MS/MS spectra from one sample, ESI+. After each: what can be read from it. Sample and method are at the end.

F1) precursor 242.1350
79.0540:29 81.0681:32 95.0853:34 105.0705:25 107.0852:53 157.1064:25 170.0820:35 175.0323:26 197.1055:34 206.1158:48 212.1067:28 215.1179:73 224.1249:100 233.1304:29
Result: Mass differences fit H2O to 224.1249. Formula: undetermined. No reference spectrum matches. RT 4.9 min.

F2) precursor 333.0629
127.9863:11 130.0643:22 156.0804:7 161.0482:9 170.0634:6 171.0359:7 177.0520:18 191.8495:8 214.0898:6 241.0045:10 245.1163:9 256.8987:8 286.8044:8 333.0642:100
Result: Tentative composition C12H14N4NaO4S+. Another ion of the same compound would help confirm this. RT 3.4 min.

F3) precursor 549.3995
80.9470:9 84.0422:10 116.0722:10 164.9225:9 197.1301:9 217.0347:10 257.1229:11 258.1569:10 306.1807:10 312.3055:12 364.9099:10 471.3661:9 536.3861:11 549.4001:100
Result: Tentative composition C30H53N4O5+. This scan alone may not settle the call. RT 4.0 min.

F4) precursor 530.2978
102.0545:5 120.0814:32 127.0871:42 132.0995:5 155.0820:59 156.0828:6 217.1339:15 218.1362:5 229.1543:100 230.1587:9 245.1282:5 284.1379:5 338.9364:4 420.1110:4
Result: Tentatively CCC(C)C(NC(=O)C1CCCN1C(=O)C(Cc1ccccc1)NC(=O)C1CCCN1C(=O)CN)C(=O)O or a related isomer (C27H39N5O6, [M+H]+). Likely class: Polypeptides. RT 2.8 min.
Structure candidates for C27H39N5O6 [M+H]+, most likely first: CCC(C)C(NC(=O)C1CCCN1C(=O)C(Cc1ccccc1)NC(=O)C1CCCN1C(=O)CN)C(=O)O, p=0.20; CC(C)CC(NC(=O)C1CCCN1C(=O)C(Cc1ccccc1)NC(=O)C1CCCN1C(=O)CN)C(=O)O, p=0.13; something else, p=0.67
Fragment ions: 102.0545 C4H8NO2+; 120.0814 C8H10N+; 127.0871 C6H11N2O+; 155.0820 C7H11N2O2+; 217.1339 C13H17N2O+

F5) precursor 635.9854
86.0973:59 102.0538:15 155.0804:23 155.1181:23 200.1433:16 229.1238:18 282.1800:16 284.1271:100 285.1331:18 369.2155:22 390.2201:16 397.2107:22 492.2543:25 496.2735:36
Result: Small ions: 86.0973 C5H12N+. Often a marker: 86.0973 (leucine or isoleucine immonium); isomers are possible. Formula: undetermined. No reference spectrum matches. RT 2.8 min.

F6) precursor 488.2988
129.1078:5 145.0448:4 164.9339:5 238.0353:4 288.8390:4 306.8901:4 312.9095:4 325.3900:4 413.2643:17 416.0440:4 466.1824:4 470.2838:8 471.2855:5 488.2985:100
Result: Tentative composition C26H43NNaO6+. RT 4.2 min.

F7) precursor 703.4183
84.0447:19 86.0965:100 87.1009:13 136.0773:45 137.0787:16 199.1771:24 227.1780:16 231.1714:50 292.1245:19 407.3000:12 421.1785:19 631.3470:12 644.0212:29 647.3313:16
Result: Small ions: 86.0965 C5H12N+, 84.0447 C4H6NO+. Often a marker: 86.0965 (leucine or isoleucine immonium), 84.0447 (glutamate or glutamine fragment); isomers are possible. Formula: undetermined. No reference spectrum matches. RT 3.6 min.

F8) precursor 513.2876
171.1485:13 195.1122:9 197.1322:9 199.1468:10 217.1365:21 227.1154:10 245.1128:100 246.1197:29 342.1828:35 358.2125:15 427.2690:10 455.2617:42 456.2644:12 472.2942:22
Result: Formula: undetermined. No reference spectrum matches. RT 2.9 min.

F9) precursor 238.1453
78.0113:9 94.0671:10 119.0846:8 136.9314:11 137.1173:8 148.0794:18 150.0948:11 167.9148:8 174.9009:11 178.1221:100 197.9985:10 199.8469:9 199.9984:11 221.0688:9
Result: Composition C13H20NO3+; not identified further. This scan alone may not settle the call. RT 4.6 min.

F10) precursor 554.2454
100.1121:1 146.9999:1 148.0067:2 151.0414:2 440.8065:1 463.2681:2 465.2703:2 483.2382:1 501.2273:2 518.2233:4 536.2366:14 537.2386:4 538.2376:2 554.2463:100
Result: Mass differences fit H2O to 536.2366. Small ions: 100.1121 C6H14N+. Formula: undetermined. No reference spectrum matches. RT 4.0 min.

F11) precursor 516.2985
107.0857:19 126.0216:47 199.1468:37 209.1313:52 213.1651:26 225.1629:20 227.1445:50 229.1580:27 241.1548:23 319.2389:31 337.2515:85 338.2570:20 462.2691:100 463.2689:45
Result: Composition C26H46NO7S+; not identified further. RT 4.0 min.

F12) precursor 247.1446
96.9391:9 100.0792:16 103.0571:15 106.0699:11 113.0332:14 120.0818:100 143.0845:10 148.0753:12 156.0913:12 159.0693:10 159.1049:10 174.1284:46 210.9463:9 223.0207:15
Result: Tentative composition C14H19N2O2+. Likely class: Carboxylic acids and derivatives. RT 3.0 min.
Fragment ions: 120.0818 C8H10N+ (loss of C6H9NO2); 148.0753 C9H10NO+ (loss of C5H9NO); 174.1284 C12H16N+ (loss of C2H3NO2)

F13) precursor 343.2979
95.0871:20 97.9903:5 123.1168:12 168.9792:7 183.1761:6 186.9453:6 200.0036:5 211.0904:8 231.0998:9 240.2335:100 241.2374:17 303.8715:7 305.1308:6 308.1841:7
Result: Composition C19H39N2O3+; not identified further. Likely class: Carboxylic acids and derivatives. This scan alone may not settle the call. RT 4.6 min.
Fragment ions: 123.1168 C9H15+; 240.2335 C15H30NO+ (loss of C4H9NO2)

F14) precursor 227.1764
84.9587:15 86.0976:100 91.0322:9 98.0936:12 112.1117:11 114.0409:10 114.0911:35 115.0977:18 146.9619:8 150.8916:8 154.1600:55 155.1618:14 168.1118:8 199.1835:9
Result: Tentative composition C12H23N2O2+. Likely class: Carboxylic acids and derivatives. RT 3.2 min.
Fragment ions: 86.0976 C5H12N+ (loss of C7H11NO2); 112.1117 C7H14N+ (loss of C5H9NO2); 114.0911 C6H12NO+ (loss of C6H11NO); 154.1600 C10H20N+ (loss of C2H3NO2)

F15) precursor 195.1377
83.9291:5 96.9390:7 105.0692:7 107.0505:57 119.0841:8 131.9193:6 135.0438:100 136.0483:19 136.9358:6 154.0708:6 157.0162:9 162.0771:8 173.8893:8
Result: Tentative composition C12H19O2+. This scan alone may not settle the call. Some main peaks are unassigned, so the spectrum may be mixed. RT 4.7 min.

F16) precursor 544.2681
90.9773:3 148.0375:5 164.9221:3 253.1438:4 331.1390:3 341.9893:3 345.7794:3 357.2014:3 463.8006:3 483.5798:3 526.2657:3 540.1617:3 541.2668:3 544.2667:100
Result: Tentative composition C31H39NNaO6+. This scan alone may not settle the call. RT 4.8 min.

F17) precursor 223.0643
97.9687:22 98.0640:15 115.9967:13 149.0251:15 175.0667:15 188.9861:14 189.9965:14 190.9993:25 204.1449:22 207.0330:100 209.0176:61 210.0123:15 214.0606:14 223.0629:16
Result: Tentative composition C9H19S3+. This scan alone may not settle the call. Some main peaks are unassigned, so the spectrum may be mixed. RT 4.6 min.

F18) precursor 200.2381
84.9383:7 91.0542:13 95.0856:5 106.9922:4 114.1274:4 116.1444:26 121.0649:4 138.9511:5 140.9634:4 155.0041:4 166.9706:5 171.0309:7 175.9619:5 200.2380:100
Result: Tentative composition C13H30N+. RT 3.9 min.

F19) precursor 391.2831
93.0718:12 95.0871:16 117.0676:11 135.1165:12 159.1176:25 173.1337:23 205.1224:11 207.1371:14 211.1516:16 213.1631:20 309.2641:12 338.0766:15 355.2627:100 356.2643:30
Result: Likely formula C24H38O4 ([M+H]+, ion C24H39O4+). Likely class: Steroids and steroid derivatives. RT 4.9 min.
Structure candidates for C24H38O4 [M+H]+, most likely first: 3a,7k-chenodeoxy-cholic-acid, CC(CCC(=O)O)C1CCC2C3C(=O)CC4CC(O)CCC4(C)C3CCC12C, p=0.07; 12alpha-hydroxy-3-oxo-5beta-cholan-24-oate, CC(CCC(=O)O)C1CCC2C3CCC4CC(=O)CCC4(C)C3CC(O)C12C, p=0.04; 7alpha-hydroxy-3-oxo-5beta-cholan-24-oate, CC(CCC(=O)O)C1CCC2C3C(O)CC4CC(=O)CCC4(C)C3CCC12C, p=0.03; something else, p=0.86
Fragment ions: 135.1165 C10H15+; 159.1176 C12H15+; 173.1337 C13H17+; 205.1224 C13H17O2+ (loss of C11H22O2); 355.2627 C24H35O2+ (loss of 2 H2O)

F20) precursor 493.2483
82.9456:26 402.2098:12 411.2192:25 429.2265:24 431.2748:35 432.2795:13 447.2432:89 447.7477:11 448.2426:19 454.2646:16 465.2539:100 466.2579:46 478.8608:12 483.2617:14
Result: Mass differences fit CO to 465.2539, CH2O2 to 447.2432. Formula: undetermined. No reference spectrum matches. RT 4.9 min.

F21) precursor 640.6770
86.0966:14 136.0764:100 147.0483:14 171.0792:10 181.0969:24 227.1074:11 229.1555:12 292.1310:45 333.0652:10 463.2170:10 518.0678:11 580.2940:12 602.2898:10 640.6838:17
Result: Small ions: 136.0764 C8H10NO+, 86.0966 C5H12N+. Often a marker: 136.0764 (tyrosine immonium); isomers are possible. Formula: undetermined. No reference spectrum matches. RT 3.4 min.

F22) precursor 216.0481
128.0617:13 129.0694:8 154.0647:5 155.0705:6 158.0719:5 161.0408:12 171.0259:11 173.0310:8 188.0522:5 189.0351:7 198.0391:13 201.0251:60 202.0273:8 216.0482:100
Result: Likely formula C12H9NOS ([M+H]+, ion C12H10NOS+). This scan alone may not settle the call. RT 4.4 min.
Fragment ions: 128.0617 C10H8+•; 129.0694 C10H9+ (loss of C2HNOS); 154.0647 C11H8N+ (loss of CH2OS); 171.0259 C11H7S+ (loss of CH3NO); 173.0310 C10H7NS+•; 201.0251 C11H7NOS+•; 216.0482 C12H10NOS+ precursor

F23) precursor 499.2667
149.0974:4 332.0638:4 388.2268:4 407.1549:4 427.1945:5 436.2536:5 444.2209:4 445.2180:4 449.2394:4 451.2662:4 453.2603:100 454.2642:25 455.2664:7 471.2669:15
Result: Tentative composition C27H40NaO7+. This scan alone may not settle the call. RT 5.0 min.
Fragment ions: 453.2603 C26H38NaO5+ (loss of CH2O2)

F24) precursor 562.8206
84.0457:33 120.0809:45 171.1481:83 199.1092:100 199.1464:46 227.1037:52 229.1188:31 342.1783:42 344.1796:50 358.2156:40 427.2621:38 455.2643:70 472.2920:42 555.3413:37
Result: Small ions: 120.0809 C8H10N+. Often a marker: 120.0809 (phenylalanine immonium); isomers are possible. Formula: undetermined. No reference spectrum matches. RT 3.1 min.

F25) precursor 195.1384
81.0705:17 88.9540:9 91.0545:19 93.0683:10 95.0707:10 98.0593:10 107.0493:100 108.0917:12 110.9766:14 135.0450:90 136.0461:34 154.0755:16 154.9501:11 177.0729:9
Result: Likely formula C12H18O2 ([M+H]+, ion C12H19O2+). Some main peaks are unassigned, so the spectrum may be mixed. RT 4.1 min.

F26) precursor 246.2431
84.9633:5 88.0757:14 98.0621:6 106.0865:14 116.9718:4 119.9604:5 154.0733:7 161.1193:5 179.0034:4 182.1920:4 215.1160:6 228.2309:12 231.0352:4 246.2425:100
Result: Composition C14H32NO2+; not identified further. RT 3.7 min.

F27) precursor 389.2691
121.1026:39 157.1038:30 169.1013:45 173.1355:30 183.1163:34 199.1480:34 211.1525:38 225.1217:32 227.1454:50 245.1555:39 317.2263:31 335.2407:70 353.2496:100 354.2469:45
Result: Composition C24H37O4+; not identified further. Some main peaks are unassigned, so the spectrum may be mixed. RT 4.4 min.

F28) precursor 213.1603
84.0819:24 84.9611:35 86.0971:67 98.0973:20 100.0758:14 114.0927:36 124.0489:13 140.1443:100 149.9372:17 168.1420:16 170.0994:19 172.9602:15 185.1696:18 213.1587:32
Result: Tentative composition C11H21N2O2+. Likely class: Carboxylic acids and derivatives. RT 2.9 min.
Fragment ions: 84.0819 C5H10N+ (loss of C6H11NO2); 86.0971 C5H12N+ (loss of C6H9NO2); 98.0973 C6H12N+ (loss of C5H9NO2); 100.0758 C5H10NO+ (loss of C6H11NO); 114.0927 C6H12NO+ (loss of C5H9NO); 140.1443 C9H18N+ (loss of C2H3NO2); 213.1587 C11H21N2O2+ precursor

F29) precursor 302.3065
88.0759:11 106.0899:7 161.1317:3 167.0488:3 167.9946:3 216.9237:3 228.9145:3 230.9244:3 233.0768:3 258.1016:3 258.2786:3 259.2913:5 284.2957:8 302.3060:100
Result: Composition C18H40NO2+; not identified further. RT 5.1 min.

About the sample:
Sample origin: Fusobacterium nucleatum
Acquired on: maXis
Study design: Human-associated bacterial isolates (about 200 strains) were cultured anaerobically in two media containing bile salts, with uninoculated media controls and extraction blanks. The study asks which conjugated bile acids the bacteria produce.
Sample: strain: Fusobacterium nucleatum CTI_06; time: 72 h anaerobic incubation; material: bacterial culture; medium: fecal culture medium with bile salts; extract: methanol; method: polar C18 reverse phase, positive ESI, maXis Q-ToF
Study: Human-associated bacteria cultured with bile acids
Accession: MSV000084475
